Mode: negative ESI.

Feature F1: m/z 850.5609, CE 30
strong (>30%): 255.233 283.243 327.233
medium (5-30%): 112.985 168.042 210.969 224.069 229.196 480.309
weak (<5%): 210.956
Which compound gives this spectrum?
Fragments: 327.233 C22H31O2-, 283.243 C21H31-, 255.233 C16H31O2-. Likely the lipid PC 38:6 (C46H80NO8P, [M+HCOO]-). Retention time: 11.0 min.

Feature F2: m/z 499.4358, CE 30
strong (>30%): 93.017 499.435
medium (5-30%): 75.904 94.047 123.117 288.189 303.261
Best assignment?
Tentative composition C30H59O5-. This ion alone may not settle the call. Retention time: 11.0 min.

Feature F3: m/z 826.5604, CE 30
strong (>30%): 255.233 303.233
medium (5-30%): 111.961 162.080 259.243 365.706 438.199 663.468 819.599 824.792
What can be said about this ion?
Peaks explained: 303.233 C20H31O2-, 255.233 C16H31O2-. Likely the lipid PC 36:4 (C44H80NO8P, [M+HCOO]-). Retention time: 11.0 min.

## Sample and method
MS platform: Thermo Q Exactive HF-X Orbitrap
Preparation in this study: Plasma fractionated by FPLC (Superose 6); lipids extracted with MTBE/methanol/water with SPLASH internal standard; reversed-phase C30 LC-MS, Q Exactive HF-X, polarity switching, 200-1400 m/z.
Run details: run type: pooled QC; method: reversed phase C30, polarity switching; sec fraction: QC Pool; sample source: Plasma VLDL Fraction; material: Blood (plasma)
Study: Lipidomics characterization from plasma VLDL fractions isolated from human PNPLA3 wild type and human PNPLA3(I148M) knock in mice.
